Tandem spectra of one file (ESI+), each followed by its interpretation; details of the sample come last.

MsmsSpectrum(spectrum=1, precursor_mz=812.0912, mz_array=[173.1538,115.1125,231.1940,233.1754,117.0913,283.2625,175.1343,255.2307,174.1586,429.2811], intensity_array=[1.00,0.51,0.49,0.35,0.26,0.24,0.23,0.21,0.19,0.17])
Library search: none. No formula scored well. Fragments with one fitting formula: 115.1125 C7H15O+. It comes off at 9.6 min.

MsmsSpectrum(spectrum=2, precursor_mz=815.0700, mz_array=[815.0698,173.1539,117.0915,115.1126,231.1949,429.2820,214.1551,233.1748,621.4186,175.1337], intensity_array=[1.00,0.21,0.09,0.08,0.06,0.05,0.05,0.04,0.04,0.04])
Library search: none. No formula scored well. Fragments with one fitting formula: 117.0915 C6H13O2+, 115.1126 C7H15O+. It comes off at 9.6 min.

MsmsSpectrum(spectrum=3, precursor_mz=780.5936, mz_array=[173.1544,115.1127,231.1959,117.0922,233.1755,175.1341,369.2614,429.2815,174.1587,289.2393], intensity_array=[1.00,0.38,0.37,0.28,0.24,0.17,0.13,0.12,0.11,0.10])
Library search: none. No formula scored well. Fragments with one fitting formula: 173.1544 C10H21O2+, 115.1127 C7H15O+. It comes off at 9.4 min.

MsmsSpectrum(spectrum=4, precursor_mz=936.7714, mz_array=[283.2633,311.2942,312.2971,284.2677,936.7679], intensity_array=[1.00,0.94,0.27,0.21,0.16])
[M+NH4]+ of C52H102O12; probably CCCCCCCCCCCCCCCCCC(=O)OCCOCCOCCOCCOCCOCCOCCOCCOCCOC(=O)CCCCCCCCCCCCCCC or a near isomer. Likely class: Glycerolipids. It comes off at 9.6 min.
Annotated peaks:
- 936.7679 = C52H106NO12+ precursor
- 311.2942 = C20H39O2+
- 283.2633 = C18H35O2+
Candidates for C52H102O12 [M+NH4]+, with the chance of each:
- CCCCCCCCCCCCCCCCCC(=O)OCCOCCOCCOCCOCCOCCOCCOCCOCCOC(=O)CCCCCCCCCCCCCCC: 75%
- not listed: 25%

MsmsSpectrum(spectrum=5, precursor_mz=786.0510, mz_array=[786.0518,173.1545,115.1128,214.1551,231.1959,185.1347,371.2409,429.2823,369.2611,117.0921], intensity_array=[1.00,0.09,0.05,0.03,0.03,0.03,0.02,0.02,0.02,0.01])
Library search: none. No formula scored well. Fragments with one fitting formula: 173.1545 C10H21O2+, 115.1128 C7H15O+. It comes off at 9.5 min.

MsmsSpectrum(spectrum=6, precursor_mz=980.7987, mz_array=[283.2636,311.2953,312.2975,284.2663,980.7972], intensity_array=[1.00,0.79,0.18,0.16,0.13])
[M+NH4]+ of C54H106O13; a weak lead is CCCCCCCCCCCCCCCCCC(=O)OCCOCCOCCOCCOCCOCCOCCOCCOCCOCCOC(=O)CCCCCCCCCCCCCCC or something close to it. Likely class: Glycerolipids. It comes off at 9.5 min.
Annotated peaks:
- 980.7972 = C54H110NO13+ precursor
- 311.2953 = C20H39O2+
- 283.2636 = C18H35O2+
Candidates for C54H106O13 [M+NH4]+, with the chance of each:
- CCCCCCCCCCCCCCCCCC(=O)OCCOCCOCCOCCOCCOCCOCCOCCOCCOCCOC(=O)CCCCCCCCCCCCCCC: 68%
- not listed: 32%

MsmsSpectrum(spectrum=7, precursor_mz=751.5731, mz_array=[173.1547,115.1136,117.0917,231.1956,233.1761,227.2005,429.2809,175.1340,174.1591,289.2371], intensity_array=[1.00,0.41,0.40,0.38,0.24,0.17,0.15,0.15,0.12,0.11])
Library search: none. No formula scored well. Fragments with one fitting formula: 173.1547 C10H21O2+, 117.0917 C6H13O2+. It comes off at 9.3 min.

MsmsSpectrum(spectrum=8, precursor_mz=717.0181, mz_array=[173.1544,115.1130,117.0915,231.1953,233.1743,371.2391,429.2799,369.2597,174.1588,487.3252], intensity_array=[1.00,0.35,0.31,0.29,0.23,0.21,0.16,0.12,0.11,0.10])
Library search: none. No formula scored well. Fragments with one fitting formula: 173.1544 C10H21O2+, 117.0915 C6H13O2+. It comes off at 9.1 min.

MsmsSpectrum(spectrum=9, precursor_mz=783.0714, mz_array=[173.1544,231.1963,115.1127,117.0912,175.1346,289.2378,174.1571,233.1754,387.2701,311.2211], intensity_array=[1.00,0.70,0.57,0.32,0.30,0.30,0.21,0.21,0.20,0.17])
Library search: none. No formula scored well. Fragments with one fitting formula: 173.1544 C10H21O2+, 115.1127 C7H15O+. It comes off at 9.4 min.

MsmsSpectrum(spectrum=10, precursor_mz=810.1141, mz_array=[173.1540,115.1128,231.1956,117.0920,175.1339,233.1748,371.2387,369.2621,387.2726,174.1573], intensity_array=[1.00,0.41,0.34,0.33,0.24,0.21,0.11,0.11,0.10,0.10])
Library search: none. No formula scored well. Fragments with one fitting formula: 117.0920 C6H13O2+, 115.1128 C7H15O+. It comes off at 9.6 min.

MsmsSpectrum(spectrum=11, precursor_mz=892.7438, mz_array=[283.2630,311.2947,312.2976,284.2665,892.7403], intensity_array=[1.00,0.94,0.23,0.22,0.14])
Ion formula probably C57H98NO6+. It comes off at 9.7 min.
Annotated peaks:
- 892.7403 = C57H98NO6+ precursor
- 311.2947 = C20H39O2+
- 283.2630 = C18H35O2+

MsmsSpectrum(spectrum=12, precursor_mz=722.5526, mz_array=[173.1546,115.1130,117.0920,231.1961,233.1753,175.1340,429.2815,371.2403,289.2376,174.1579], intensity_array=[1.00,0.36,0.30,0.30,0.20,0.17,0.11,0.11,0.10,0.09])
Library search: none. No formula scored well. Fragments with one fitting formula: 173.1546 C10H21O2+, 117.0920 C6H13O2+. It comes off at 9.1 min.

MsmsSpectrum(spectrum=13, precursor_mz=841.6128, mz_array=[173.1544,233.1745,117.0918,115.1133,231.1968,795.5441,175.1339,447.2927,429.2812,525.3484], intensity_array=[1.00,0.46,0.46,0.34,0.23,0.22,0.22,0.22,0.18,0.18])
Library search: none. No formula scored well. Fragments with one fitting formula: 173.1544 C10H21O2+, 117.0918 C6H13O2+. It comes off at 9.8 min.

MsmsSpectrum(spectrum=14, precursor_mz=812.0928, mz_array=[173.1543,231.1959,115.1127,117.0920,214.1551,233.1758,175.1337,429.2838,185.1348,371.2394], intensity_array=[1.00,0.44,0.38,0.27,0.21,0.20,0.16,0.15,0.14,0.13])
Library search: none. No formula scored well. Fragments with one fitting formula: 173.1543 C10H21O2+, 117.0920 C6H13O2+, 115.1127 C7H15O+. It comes off at 9.6 min.

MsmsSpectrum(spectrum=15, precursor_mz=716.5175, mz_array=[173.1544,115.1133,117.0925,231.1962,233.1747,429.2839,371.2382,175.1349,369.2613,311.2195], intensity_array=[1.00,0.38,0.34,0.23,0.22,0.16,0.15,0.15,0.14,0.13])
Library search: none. No formula scored well. Fragments with one fitting formula: 173.1544 C10H21O2+. It comes off at 9.2 min.

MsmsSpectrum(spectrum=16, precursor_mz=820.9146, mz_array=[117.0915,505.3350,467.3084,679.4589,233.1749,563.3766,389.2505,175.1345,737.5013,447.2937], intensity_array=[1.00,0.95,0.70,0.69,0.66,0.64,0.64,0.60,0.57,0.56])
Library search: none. No formula scored well. Fragments with one fitting formula: 117.0915 C6H13O2+. It comes off at 9.3 min.

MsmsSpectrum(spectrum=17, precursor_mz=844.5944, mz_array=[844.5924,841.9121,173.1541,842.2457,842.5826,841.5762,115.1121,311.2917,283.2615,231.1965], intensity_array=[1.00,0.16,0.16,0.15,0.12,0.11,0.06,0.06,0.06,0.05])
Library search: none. No formula scored well. Fragments with one fitting formula: 173.1541 C10H21O2+, 115.1121 C7H15O+. It comes off at 9.9 min.

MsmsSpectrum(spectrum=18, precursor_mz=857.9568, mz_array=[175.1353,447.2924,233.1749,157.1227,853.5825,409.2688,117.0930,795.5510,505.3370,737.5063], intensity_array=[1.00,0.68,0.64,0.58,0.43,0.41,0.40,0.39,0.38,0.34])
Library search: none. No formula scored well. Fragments with one fitting formula: 157.1227 C9H17O2+. It comes off at 9.2 min.

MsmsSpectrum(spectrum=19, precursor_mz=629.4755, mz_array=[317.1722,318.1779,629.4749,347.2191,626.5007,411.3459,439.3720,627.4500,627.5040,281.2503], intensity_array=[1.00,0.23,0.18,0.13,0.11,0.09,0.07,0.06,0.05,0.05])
[M+Na]+ of C37H66O6; a weak lead is CCCCCCCCCCCCCCC(O)C1CCC(C2CCC(C(O)CCCCCCCCC3=CC(C)OC3=O)O2)O1 or something close to it. This ion alone may not settle the call. It comes off at 9.4 min.
Annotated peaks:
- 629.4749 = C37H66NaO6+ precursor
- 347.2191 = C19H32NaO4+
- 317.1722 = C17H26NaO4+

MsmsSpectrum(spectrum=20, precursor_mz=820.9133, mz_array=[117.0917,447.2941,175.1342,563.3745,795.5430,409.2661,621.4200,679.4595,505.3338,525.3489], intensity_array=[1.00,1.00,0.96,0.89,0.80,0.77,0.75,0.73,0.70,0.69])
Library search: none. No formula scored well. Fragments with one fitting formula: 117.0917 C6H13O2+. It comes off at 9.3 min.

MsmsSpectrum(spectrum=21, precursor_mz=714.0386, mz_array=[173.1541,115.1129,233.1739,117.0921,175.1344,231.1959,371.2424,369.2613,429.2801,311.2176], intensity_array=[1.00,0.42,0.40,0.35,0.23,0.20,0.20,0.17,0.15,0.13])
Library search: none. No formula scored well. Fragments with one fitting formula: 173.1541 C10H21O2+, 117.0921 C6H13O2+. It comes off at 9.1 min.

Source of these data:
Source: Homo sapiens
Mass spectrometer: maXis
Preparation in this study: Skin sampled with 50% ethanol-soaked cotton swabs, extracted with 100% methanol, internal standards sulfamethizole and sulfachloropyridazine; reverse-phase C18 LC-MS, ESI positive, maXis Impact HD.
Clinical group: transplant recipients, chronic illness
Side: Right
Material: hand skin swab
Treatment: immunosuppressant therapy after organ transplant
Method: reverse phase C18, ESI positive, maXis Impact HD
Extract: methanol 100%
Time: lab visit
Study: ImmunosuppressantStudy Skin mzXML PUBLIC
